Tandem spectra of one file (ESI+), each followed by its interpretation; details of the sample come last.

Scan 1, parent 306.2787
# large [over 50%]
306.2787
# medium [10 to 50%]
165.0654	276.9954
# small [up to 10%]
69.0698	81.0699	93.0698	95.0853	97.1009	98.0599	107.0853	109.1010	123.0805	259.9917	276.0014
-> Ion formula probably C20H36NO+. RT 0.2 min.

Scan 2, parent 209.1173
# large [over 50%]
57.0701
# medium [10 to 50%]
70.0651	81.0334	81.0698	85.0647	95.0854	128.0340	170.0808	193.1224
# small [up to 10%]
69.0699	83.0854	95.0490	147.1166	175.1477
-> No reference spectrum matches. No formula scored well. Small ions: 147.1166 C11H15+, 95.0854 C7H11+, 95.0490 C6H7O+, 85.0647 C5H9O+, 83.0854 C6H11+, 81.0698 C6H9+, 81.0334 C5H5O+, 70.0651 C4H8N+, 69.0699 C5H9+, 57.0701 C4H9+. Often a marker: 70.0651 (proline immonium); isomers are possible. RT 0.2 min.

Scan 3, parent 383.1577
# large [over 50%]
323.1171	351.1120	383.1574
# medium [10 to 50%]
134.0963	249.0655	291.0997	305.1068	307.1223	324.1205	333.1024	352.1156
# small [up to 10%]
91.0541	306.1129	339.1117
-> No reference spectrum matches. No formula scored well. Small ions: 134.0963 C9H12N+, 91.0541 C7H7+. RT 0.2 min.

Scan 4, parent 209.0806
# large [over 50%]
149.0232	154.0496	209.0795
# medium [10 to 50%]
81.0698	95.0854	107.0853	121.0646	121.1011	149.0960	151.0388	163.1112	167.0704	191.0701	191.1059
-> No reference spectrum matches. No formula scored well. Mass differences fit H2O to 191.0701, C2H2O to 167.0704. Small ions: 167.0704 C9H11O3+, 154.0496 C7H8NO3+, 149.0960 C10H13O+, 121.1011 C9H13+, 121.0646 C8H9O+, 107.0853 C8H11+, 95.0854 C7H11+, 81.0698 C6H9+. RT 0.2 min.

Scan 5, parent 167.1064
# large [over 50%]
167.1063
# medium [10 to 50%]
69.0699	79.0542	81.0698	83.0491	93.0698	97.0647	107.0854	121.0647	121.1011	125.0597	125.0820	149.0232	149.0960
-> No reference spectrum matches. No formula scored well. Mass differences fit H2O to 149.0960, C3H6 to 125.0597, CH2O2 to 121.1011, C2H4O2 to 107.0854. Small ions: 149.0960 C10H13O+, 125.0597 C7H9O2+, 121.1011 C9H13+, 121.0647 C8H9O+, 107.0854 C8H11+, 97.0647 C6H9O+, 93.0698 C7H9+, 83.0491 C5H7O+, 81.0698 C6H9+, 79.0542 C6H7+, 69.0699 C5H9+. RT 0.2 min.

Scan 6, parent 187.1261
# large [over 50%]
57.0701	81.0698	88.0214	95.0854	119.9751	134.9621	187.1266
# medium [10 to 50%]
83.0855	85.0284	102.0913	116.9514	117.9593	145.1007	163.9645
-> Reads as inorganic or metal-containing ion. A better scan would help confirm this. RT 0.2 min.

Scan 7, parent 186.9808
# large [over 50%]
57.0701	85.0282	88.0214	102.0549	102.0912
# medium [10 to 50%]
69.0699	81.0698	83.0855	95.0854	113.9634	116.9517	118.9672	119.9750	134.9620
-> Reads as inorganic or metal-containing ion. A better scan would help confirm this. RT 0.2 min.

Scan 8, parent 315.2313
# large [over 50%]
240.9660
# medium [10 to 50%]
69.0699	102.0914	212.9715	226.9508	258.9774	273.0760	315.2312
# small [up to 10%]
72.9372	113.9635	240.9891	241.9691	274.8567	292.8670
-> Ion formula C21H31O2+; adduct and structure open. A better scan would help confirm this. Much of the strong signal is not assigned to this ion. RT 0.2 min.

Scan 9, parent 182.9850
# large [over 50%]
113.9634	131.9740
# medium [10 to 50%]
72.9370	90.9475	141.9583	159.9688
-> Reads as inorganic or metal-containing ion. RT 0.2 min.

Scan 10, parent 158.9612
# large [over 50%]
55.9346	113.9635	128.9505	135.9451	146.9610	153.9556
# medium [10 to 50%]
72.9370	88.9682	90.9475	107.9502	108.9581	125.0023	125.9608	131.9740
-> Reads as inorganic or metal-containing ion. RT 0.2 min.

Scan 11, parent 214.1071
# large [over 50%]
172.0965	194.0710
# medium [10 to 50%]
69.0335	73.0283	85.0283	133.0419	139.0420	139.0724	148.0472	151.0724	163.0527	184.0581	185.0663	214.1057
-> Ion formula C10H16NO4+; adduct and structure open. A better scan would help confirm this. Much of the strong signal is not assigned to this ion. RT 0.2 min.

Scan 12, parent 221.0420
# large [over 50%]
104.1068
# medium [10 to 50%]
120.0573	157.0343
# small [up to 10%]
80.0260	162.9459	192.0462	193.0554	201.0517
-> Ion formula probably C6H14KO6+. Another ion of the same compound would help confirm this. Much of the strong signal is not assigned to this ion. RT 0.2 min.

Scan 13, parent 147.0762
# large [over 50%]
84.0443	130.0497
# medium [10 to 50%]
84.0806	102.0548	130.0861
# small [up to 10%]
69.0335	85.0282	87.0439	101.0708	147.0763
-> [M+H]+ of C5H10N2O3, probably Glutamine, NC(=O)CCC(N)C(=O)O. Class: Carboxylic acids and derivatives. RT 0.2 min.
Annotated peaks: 69.0335 C4H5O+ loss of CH6N2O2; 84.0443 C4H6NO+ loss of CH5NO2; 85.0282 C4H5O2+ loss of CH6N2O; 87.0439 C4H7O2+ loss of CH4N2O; 101.0708 C4H9N2O+ loss of CH2O2; 102.0548 C4H8NO2+ loss of CH3NO; 130.0497 C5H8NO3+ loss of NH3; 147.0763 C5H11N2O3+ precursor
Candidates for C5H10N2O3 [M+H]+, with the chance of each: Glutamine, NC(=O)CCC(N)C(=O)O, p=89%; not listed, p=11%

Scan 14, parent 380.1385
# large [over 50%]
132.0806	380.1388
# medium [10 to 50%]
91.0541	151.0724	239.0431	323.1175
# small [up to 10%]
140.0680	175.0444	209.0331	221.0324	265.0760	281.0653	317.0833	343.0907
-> [M+H]+ of C24H17N3O2, probably Benzomalvin B, CN1C(=O)c2ccccc2-n2c(nc3ccccc3c2=O)C1=Cc1ccccc1. Class: Pyrimidodiazepines. RT 0.3 min.
Annotated peaks: 91.0541 C7H7+ benzyl/tropylium; 132.0806 C9H10N+; 323.1175 C22H15N2O+ loss of C2H3NO; 380.1388 C24H18N3O2+ precursor
Candidates for C24H17N3O2 [M+H]+, with the chance of each: Benzomalvin B, CN1C(=O)c2ccccc2-n2c(nc3ccccc3c2=O)C1=Cc1ccccc1, p=83%; not listed, p=17%

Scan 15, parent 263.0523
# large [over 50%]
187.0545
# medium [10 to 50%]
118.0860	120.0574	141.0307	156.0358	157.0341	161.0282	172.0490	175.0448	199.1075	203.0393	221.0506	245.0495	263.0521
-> Ion formula C8H16KO7+; adduct and structure open. Another ion of the same compound would help confirm this. Much of the strong signal is not assigned to this ion. RT 0.3 min.

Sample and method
Species: Alternaria
Acquired on: Q Exactive
Extract: ethyl acetate
Time: 3 weeks
Material: fungal culture extract
Method: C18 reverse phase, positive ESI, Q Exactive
Title: Chemical and Genetic Fungal Diversity
Accession: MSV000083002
